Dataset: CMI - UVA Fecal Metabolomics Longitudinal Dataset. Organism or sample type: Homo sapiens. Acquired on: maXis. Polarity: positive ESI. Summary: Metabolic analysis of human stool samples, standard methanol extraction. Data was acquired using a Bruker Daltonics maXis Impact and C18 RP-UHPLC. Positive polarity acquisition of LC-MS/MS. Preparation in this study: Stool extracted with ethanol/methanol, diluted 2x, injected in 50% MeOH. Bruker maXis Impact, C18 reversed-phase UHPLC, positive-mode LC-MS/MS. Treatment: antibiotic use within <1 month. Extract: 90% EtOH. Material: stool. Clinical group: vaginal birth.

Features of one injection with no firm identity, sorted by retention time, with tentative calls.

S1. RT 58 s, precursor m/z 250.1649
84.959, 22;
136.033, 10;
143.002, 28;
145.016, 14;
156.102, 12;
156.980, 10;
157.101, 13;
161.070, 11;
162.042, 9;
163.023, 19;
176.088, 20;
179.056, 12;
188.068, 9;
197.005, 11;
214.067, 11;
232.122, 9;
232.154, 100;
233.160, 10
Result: Ion C11H24NO5+, likely [M+H]+ of C11H23NO5; structure open. Some main peaks are unassigned, so the spectrum may be mixed.

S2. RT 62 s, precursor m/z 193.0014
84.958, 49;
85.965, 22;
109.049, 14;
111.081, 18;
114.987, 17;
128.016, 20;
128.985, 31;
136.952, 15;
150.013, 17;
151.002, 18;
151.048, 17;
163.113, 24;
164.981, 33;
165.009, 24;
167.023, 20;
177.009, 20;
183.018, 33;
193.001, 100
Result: Precursor loses CH2O2 + H2O to 128.985. No formula scored well. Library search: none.

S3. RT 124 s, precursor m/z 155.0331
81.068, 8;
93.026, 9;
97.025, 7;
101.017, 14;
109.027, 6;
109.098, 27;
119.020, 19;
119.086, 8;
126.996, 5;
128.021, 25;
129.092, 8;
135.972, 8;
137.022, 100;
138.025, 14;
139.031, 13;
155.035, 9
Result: Precursor loses H2O to 137.022, HCN to 128.021. No formula scored well. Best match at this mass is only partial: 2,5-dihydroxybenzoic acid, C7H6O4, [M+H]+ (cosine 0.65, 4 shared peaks).

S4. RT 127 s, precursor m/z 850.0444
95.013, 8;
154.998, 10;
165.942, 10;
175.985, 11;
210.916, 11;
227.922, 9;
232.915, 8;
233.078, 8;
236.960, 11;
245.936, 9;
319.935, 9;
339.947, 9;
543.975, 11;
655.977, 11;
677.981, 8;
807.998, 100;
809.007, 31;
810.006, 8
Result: Precursor loses C3H6 to 807.998. By mass alone: 95.013 C5H3O2+. No formula scored well. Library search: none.

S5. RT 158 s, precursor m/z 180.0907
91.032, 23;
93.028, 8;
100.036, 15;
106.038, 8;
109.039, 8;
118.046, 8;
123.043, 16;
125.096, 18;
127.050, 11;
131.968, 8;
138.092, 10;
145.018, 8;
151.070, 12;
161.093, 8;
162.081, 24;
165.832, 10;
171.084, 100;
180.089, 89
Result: By mass alone: 127.050 C5H7N2O2+, 109.039 C5H5N2O+. No formula scored well. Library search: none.

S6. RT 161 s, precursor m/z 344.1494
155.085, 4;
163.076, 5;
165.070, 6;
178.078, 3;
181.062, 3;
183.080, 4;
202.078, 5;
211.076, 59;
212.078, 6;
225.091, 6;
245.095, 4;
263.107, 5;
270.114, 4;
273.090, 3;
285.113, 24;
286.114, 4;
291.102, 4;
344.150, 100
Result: Tentative composition C19H22NO5+. Estimated probability 0.84.
Peaks: m/z 344.150 precursor; m/z 291.102 C19H15O3+ loss of 2 H2O + NH3; m/z 285.113 C17H17O4+ loss of C2H5NO; m/z 273.090 C19H13O2+ loss of H9NO3; m/z 263.107 C18H15O2+ loss of CH7NO3; m/z 245.095 C18H13O+ loss of CH9NO4; m/z 225.091 C15H13O2+ loss of C4H9NO3; m/z 211.076 C14H11O2+ loss of C5H11NO3; m/z 183.080 C13H11O+ loss of C6H11NO4; m/z 165.070 C13H9+ loss of C6H13NO5; m/z 163.076 C10H11O2+ loss of C9H11NO3; m/z 155.085 C12H11+ loss of C7H11NO5

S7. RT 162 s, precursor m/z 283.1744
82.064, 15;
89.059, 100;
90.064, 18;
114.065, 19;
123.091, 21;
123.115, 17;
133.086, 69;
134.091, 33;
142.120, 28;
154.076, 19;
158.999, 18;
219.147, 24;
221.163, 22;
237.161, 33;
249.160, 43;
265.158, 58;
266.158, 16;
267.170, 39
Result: [M+H]+ of C12H26O7; best candidate, uncertain: Hexaethylene glycol, OCCOCCOCCOCCOCCOCCO. Some main peaks are unassigned, so the spectrum may be mixed.

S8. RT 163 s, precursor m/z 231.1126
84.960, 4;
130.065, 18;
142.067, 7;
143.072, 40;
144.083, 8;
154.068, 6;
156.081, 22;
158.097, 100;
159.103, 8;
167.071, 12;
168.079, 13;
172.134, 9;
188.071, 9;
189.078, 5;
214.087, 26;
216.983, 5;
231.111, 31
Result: [M+H]+ of C13H14N2O2; best candidate, uncertain: Tetrahydroharman-3-carboxylic acid, CC1NC(C(=O)O)Cc2c1[nH]c1ccccc21. Likely class: Harmala alkaloids. A better scan would help confirm this. Estimated probability 0.68.
Structure candidates for C13H14N2O2 [M+H]+, most likely first: Tetrahydroharman-3-carboxylic acid, CC1NC(C(=O)O)Cc2c1[nH]c1ccccc21: 68%; CC1c2c([nH]c3ccccc23)CNC1C(=O)O: 3%; none of these: 29%
Peaks: m/z 231.111 precursor; m/z 188.071 C11H10NO2+ loss of C2H5N; m/z 158.097 C11H12N+ loss of C2H3NO2; m/z 156.081 C11H10N+ loss of C2H5NO2; m/z 130.065 C9H8N+ loss of C4H7NO2

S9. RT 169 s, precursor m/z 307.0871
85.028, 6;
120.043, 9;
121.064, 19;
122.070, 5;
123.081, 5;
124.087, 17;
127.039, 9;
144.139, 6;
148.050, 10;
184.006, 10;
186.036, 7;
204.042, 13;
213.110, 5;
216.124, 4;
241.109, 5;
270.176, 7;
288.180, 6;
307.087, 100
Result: By mass alone: 85.028 C4H5O2+. Candidate ion formulas, none certain: C13H15N4O3S+ (score 0.08, explains 70%). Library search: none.

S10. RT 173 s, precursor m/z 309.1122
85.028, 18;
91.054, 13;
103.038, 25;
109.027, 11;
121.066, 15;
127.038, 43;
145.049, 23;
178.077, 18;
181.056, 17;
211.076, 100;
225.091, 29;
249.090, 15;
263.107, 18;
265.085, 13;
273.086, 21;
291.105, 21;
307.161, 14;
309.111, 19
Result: Precursor loses CH2O2 to 263.107, C2H4O2 to 249.090. Candidate ion formulas, none certain: C19H17O4+ (score 0.96, explains 60%). Under C19H17O4+: assigned ions: 265.085 C17H13O3+, 263.107 C18H15O2+, 249.090 C17H13O2+, 225.091 C15H13O2+, 211.076 C14H11O2+, 145.049 C6H9O4+, 127.038 C6H7O3+, 121.066 C8H9O+, 91.054 C7H7+, 85.028 C4H5O2+. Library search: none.

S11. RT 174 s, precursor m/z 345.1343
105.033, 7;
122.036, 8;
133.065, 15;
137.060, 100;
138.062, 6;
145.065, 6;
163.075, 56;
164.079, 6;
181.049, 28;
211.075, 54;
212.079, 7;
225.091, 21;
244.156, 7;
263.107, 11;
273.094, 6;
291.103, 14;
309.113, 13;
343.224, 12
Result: Tentative composition C19H21O6+. Estimated probability 0.59.
Peaks: m/z 309.113 C19H17O4+ loss of 2 H2O; m/z 225.091 C15H13O2+ loss of C4H8O4; m/z 211.075 C14H11O2+ loss of C5H10O4; m/z 181.049 C9H9O4+ loss of C10H12O2; m/z 163.075 C10H11O2+ loss of C9H10O4; m/z 145.065 C10H9O+; m/z 137.060 C8H9O2+; m/z 133.065 C9H9O+; m/z 105.033 C7H5O+

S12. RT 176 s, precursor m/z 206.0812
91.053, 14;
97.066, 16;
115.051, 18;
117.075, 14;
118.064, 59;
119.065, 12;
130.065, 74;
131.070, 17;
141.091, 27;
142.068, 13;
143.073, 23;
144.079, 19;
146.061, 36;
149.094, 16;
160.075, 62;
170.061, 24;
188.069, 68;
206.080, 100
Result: Composition C11H12NO3+; not identified further. A better scan would help confirm this.

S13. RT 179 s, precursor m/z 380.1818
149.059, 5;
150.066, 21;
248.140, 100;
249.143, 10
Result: [M+H]+ of C18H25N3O6, probably CCCCCC(=O)Cc1cnc2ccn(C3OC(CO)C(O)C3O)c(=O)n12. Likely class: Pyrimidine nucleosides. Estimated probability 0.76.
Structure candidates for C18H25N3O6 [M+H]+, most likely first: CCCCCC(=O)Cc1cnc2ccn(C3OC(CO)C(O)C3O)c(=O)n12: 76%; none of these: 24%
Peaks: m/z 248.140 C13H18N3O2+ loss of C5H8O4; m/z 150.066 C7H8N3O+; m/z 149.059 C9H9O2+

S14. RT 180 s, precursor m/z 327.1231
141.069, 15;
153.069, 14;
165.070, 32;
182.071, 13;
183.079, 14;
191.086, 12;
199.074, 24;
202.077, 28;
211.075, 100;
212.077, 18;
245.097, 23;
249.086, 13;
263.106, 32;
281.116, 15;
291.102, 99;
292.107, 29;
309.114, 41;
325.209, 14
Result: Tentative composition C19H19O5+. Another ion of the same compound would help confirm this. Estimated probability 0.78.
Peaks: m/z 291.102 C19H15O3+ loss of 2 H2O; m/z 281.116 C18H17O3+ loss of CH2O2; m/z 263.106 C18H15O2+ loss of CH2O2 + H2O; m/z 211.075 C14H11O2+ loss of C5H8O3; m/z 202.077 C16H10+•; m/z 191.086 C15H11+ loss of C4H8O5; m/z 165.070 C13H9+ loss of C6H10O5; m/z 153.069 C12H9+ loss of C7H10O5; m/z 141.069 C11H9+ loss of C8H10O5

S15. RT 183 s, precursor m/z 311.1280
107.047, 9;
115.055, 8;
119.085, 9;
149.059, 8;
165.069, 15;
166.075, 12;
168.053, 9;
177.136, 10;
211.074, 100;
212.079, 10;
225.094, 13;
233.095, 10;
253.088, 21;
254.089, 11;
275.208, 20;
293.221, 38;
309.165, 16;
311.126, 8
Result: Tentative composition C19H19O4+.

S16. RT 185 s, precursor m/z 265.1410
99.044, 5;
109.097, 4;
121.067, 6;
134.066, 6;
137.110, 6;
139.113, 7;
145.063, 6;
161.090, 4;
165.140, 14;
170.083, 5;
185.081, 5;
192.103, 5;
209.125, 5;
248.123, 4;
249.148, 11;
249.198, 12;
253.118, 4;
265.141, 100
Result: Tentative composition C13H22NaO4+. Another ion of the same compound would help confirm this.

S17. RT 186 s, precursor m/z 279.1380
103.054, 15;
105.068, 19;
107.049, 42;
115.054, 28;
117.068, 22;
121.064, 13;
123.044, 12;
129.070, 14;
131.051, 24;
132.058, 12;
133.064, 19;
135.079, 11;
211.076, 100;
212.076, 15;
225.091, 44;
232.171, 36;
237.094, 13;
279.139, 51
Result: Precursor loses C5H8 to 211.076. Candidate ion formulas, none certain: C19H19O2+ (score 0.72, explains 51%). Under C19H19O2+: assigned ions: 225.091 C15H13O2+, 211.076 C14H11O2+, 129.070 C10H9+, 123.044 C7H7O2+, 121.064 C8H9O+, 115.054 C9H7+, 107.049 C7H7O+, 103.054 C8H7+. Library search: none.

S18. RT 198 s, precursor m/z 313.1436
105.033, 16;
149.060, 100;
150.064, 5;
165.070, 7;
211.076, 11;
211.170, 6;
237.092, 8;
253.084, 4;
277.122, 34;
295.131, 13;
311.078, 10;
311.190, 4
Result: Ion C19H21O4+, likely [M+H]+ of C19H20O4; structure open. Estimated probability 0.76.
Peaks: m/z 295.131 C19H19O3+ loss of H2O; m/z 277.122 C19H17O2+ loss of 2 H2O; m/z 165.070 C13H9+ loss of C6H12O4; m/z 149.060 C9H9O2+ loss of C10H12O2; m/z 105.033 C7H5O+

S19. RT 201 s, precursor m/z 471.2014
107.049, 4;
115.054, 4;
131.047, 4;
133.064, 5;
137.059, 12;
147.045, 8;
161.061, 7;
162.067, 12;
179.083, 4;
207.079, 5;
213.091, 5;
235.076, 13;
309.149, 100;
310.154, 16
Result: Tentative composition C26H31O8+. Estimated probability 0.75.
Peaks: m/z 309.149 C20H21O3+ loss of C6H10O5; m/z 235.076 C16H11O2+; m/z 213.091 C14H13O2+; m/z 207.079 C15H11O+; m/z 162.067 C10H10O2+•; m/z 137.059 C8H9O2+; m/z 133.064 C9H9O+; m/z 115.054 C9H7+; m/z 107.049 C7H7O+

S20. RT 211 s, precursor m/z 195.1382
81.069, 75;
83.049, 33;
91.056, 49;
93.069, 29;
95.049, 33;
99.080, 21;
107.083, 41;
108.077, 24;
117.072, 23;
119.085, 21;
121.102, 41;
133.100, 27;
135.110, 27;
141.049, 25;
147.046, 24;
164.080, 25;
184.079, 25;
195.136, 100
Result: By mass alone: 119.085 C9H11+, 99.080 C6H11O+, 95.049 C6H7O+, 93.069 C7H9+. No formula scored well. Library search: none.

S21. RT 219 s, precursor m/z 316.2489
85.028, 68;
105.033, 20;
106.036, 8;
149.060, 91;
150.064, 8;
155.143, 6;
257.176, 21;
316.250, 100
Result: Precursor loses C3H9N to 257.176. Candidate ion formulas, none certain: C17H34NO4+ (score 0.77, explains 54%). If right, neutral C17H33NO4, [M+H]+. Under C17H34NO4+: fragment formulas: 155.143 C10H19O+, 149.060 C9H9O2+, 105.033 C7H5O+, 85.028 C4H5O2+. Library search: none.

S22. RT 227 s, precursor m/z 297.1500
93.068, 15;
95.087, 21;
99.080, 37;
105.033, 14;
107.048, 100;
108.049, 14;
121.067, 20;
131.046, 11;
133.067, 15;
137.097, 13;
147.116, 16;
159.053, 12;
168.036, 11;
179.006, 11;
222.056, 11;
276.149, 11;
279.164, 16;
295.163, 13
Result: Tentative composition C19H21O3+. A better scan would help confirm this.

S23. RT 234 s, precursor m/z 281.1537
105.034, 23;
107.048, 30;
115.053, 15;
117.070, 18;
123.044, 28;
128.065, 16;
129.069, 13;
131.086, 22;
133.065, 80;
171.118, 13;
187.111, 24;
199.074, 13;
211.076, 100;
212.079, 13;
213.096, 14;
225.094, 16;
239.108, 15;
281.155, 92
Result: By mass alone: 131.086 C10H11+, 129.069 C10H9+, 123.044 C7H7O2+, 117.070 C9H9+, 115.053 C9H7+. No formula scored well. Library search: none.

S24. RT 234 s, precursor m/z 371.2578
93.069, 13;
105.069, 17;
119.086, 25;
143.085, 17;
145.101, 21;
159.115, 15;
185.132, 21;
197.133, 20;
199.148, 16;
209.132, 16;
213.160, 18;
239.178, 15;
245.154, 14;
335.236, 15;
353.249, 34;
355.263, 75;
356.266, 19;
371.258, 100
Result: Composition C24H35O3+; not identified further.

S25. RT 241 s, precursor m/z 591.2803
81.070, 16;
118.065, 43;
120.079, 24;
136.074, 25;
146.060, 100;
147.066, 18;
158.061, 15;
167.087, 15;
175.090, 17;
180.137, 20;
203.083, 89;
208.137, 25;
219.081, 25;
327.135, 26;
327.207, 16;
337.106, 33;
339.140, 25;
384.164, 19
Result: By mass alone: 118.065 C8H8N+, 81.070 C6H9+. No formula scored well. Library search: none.
